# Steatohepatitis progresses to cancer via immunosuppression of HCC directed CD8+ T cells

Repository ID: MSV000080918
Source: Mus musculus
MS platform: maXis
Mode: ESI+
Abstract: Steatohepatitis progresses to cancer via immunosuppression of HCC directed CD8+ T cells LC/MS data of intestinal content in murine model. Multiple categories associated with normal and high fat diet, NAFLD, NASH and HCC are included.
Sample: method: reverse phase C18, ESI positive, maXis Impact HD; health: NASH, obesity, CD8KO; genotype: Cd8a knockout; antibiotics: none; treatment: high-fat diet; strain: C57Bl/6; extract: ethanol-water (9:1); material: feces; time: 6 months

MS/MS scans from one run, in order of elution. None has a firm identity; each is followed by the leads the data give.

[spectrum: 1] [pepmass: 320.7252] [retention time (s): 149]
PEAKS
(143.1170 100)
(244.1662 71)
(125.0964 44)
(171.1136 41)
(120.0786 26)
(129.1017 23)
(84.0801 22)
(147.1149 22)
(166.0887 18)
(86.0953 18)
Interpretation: Small ions: 86.0953 C5H12N+, 84.0801 C5H10N+. Possible markers: 86.0953 (leucine or isoleucine immonium), 84.0801 (lysine or pipecolate immonium).

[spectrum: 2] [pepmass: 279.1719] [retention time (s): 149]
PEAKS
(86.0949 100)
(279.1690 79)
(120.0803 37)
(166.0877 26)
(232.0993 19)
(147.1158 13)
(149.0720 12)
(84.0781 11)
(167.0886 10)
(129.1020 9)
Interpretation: Ion C15H23N2O3+, likely [M+H]+ of C15H22N2O3; structure open.

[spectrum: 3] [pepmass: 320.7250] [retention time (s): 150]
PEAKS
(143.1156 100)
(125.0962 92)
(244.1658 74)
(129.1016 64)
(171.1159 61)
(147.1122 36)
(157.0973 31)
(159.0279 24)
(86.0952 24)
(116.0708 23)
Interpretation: Small ions: 116.0708 C5H10NO2+, 86.0952 C5H12N+. Possible markers: 86.0952 (leucine or isoleucine immonium).
